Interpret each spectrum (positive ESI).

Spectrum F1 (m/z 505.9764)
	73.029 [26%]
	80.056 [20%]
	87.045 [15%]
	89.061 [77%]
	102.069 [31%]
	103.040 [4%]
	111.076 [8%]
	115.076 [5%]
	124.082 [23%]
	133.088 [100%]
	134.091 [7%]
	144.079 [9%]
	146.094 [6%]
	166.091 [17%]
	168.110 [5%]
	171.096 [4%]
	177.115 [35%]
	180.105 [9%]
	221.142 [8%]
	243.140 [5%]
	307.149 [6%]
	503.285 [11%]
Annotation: By mass alone: 89.061 C4H9O2+, 87.045 C4H7O2+, 73.029 C3H5O2+. Formula: undetermined. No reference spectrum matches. Observed at 4.8 min.

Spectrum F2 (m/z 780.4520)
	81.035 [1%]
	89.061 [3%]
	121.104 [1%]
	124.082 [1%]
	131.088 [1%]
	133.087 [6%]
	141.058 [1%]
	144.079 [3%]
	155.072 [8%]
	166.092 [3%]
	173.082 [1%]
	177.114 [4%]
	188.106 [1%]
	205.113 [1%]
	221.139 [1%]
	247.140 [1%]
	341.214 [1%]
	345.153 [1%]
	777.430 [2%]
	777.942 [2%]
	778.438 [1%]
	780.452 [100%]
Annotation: By mass alone: 89.061 C4H9O2+. Formula: undetermined. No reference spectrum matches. Observed at 4.9 min.

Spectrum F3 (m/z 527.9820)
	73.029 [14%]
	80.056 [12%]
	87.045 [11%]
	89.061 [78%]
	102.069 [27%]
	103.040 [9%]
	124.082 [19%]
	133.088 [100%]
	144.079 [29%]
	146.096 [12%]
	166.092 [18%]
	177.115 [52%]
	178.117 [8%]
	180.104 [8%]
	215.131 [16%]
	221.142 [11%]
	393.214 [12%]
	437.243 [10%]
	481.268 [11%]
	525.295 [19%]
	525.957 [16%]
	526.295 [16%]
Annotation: By mass alone: 89.061 C4H9O2+, 87.045 C4H7O2+, 73.029 C3H5O2+. Formula: undetermined. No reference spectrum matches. Observed at 4.9 min.

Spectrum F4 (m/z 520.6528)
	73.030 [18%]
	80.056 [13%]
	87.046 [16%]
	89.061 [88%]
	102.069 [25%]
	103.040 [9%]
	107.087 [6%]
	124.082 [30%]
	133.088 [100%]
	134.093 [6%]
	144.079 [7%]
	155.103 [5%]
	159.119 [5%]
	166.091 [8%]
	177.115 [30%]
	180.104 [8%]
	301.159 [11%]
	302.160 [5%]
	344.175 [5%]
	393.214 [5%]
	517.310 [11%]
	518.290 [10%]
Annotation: By mass alone: 107.087 C8H11+, 89.061 C4H9O2+, 87.046 C4H7O2+, 73.030 C3H5O2+. Formula: undetermined. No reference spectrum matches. Observed at 4.9 min.

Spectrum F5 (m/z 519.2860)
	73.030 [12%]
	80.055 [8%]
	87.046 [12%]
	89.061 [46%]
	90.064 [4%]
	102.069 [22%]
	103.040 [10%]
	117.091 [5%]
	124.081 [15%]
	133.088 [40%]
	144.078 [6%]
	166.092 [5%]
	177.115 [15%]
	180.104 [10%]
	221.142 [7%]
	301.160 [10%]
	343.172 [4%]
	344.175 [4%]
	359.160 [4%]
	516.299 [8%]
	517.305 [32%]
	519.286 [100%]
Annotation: By mass alone: 89.061 C4H9O2+, 87.046 C4H7O2+, 73.030 C3H5O2+. Formula: undetermined. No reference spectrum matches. Observed at 4.9 min.

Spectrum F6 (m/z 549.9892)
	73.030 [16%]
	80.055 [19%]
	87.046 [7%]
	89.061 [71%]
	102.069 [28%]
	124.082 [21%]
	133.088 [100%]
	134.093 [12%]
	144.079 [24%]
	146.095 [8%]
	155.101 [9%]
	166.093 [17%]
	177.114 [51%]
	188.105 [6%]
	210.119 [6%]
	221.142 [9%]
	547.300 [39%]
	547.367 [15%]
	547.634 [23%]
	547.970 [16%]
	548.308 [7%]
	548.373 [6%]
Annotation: By mass alone: 89.061 C4H9O2+, 87.046 C4H7O2+, 73.030 C3H5O2+. Formula: undetermined. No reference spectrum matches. Observed at 4.9 min.

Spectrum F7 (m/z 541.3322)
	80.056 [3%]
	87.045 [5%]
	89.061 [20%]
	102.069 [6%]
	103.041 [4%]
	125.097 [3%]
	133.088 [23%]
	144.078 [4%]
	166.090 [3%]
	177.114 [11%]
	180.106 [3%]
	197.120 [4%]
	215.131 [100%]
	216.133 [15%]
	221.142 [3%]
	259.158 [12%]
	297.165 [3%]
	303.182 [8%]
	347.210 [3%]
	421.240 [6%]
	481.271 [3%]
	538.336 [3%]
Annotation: By mass alone: 89.061 C4H9O2+, 87.045 C4H7O2+. Formula: undetermined. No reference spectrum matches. Observed at 4.9 min.

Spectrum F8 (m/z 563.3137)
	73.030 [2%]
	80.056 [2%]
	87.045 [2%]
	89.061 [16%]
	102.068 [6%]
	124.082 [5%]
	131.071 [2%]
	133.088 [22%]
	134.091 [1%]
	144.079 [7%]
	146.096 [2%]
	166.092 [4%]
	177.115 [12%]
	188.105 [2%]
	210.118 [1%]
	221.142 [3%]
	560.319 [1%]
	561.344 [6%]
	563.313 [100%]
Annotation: By mass alone: 89.061 C4H9O2+, 87.045 C4H7O2+, 73.030 C3H5O2+. Formula: undetermined. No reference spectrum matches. Observed at 4.9 min.

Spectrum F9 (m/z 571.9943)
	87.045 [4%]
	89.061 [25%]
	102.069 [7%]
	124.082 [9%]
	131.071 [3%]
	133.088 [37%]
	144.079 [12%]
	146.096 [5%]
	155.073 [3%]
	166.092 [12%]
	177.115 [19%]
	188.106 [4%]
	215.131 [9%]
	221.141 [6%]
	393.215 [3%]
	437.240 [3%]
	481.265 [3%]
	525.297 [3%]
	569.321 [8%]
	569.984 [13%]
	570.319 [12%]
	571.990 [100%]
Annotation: By mass alone: 89.061 C4H9O2+, 87.045 C4H7O2+. Formula: undetermined. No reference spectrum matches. Observed at 4.9 min.

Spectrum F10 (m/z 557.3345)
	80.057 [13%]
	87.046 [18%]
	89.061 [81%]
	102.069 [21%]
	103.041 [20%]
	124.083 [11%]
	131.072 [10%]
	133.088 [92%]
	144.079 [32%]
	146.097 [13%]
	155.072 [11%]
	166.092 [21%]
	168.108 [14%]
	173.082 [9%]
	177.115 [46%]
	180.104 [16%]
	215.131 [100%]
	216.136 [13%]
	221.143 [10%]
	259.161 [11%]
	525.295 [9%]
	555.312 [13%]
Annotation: By mass alone: 89.061 C4H9O2+, 87.046 C4H7O2+. Formula: undetermined. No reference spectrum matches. Observed at 4.9 min.

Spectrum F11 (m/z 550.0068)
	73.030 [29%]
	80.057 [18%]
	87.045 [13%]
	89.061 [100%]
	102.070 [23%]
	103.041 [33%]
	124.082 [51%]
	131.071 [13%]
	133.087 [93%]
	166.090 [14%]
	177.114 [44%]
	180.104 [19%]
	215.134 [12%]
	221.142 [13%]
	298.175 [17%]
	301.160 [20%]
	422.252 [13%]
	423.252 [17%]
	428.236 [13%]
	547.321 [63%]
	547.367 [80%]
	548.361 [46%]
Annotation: By mass alone: 89.061 C4H9O2+, 87.045 C4H7O2+, 73.030 C3H5O2+. Formula: undetermined. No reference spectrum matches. Observed at 4.9 min.

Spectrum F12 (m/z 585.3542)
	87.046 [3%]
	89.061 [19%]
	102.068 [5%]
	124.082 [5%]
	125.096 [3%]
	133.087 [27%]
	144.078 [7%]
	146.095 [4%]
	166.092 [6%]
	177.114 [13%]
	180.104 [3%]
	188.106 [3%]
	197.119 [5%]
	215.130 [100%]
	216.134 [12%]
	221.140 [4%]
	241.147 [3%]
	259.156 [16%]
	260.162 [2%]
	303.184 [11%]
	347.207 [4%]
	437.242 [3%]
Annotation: Ion C27H53O13+, likely [M+H]+ of C27H52O13; structure open. A better scan would help confirm this. (p = 0.84). Observed at 4.9 min.
Structure candidates for C27H52O13 [M+H]+, most likely first: 0.07 O=C(O)CCCCCCCC(=O)OCCOCCOCCOCCOCCOCCOCCOCCOCCO (in silico); 0.07 O=C(CCCCCCCC(=O)OCCOCCOCCOCCOCCO)OCCOCCOCCOCCO (in silico); 0.86 not listed
Fragment ions: 89.061 C4H9O2+; 133.087 C6H13O3+; 177.114 C8H17O4+; 197.119 C11H17O3+; 215.130 C11H19O4+; 259.156 C13H23O5+; 303.184 C15H27O6+

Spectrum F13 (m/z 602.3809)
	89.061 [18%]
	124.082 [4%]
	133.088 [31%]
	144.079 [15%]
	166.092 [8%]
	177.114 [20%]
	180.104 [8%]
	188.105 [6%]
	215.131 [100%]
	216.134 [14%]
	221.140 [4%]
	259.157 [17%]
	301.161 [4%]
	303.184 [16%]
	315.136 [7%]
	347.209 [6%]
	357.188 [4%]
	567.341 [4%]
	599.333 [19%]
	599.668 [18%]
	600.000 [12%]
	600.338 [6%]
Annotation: Best ion formula, uncertain: C27H56NO13+. Another ion of the same compound would help confirm this. (p = 0.52). Observed at 5.0 min.
Fragment ions: 89.061 C4H9O2+; 133.088 C6H13O3+; 177.114 C8H17O4+; 180.104 C10H14NO2+; 221.140 C10H21O5+; 315.136 C22H19O2+; 567.341 C27H51O12+ (loss of H2O + NH3)

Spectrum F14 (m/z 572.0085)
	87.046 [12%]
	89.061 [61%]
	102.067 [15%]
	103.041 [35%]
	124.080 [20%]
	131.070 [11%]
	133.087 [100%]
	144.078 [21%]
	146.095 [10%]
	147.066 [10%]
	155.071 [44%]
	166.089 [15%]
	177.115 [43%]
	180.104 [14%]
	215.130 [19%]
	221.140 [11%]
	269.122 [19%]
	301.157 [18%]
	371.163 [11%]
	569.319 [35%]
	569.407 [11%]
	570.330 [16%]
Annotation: By mass alone: 89.061 C4H9O2+, 87.046 C4H7O2+. Formula: undetermined. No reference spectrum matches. Observed at 5.0 min.

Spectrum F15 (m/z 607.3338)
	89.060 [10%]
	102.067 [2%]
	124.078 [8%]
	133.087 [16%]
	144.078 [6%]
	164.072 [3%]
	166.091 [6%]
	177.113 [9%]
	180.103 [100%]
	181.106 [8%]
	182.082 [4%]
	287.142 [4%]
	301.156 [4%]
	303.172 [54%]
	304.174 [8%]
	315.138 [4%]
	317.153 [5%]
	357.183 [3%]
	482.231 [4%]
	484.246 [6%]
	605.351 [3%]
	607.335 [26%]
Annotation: Ion formula C27H52NaO13+; adduct and structure open. Another ion of the same compound would help confirm this. Observed at 5.0 min.

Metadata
Source: Homo sapiens
Acquired on: maXis
Preparation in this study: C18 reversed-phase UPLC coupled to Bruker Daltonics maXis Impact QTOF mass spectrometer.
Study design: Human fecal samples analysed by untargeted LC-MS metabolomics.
Material: feces
Method: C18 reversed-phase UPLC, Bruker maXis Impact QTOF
Project: ONR - Human- QTOF
Tags: human, fecal
Accession: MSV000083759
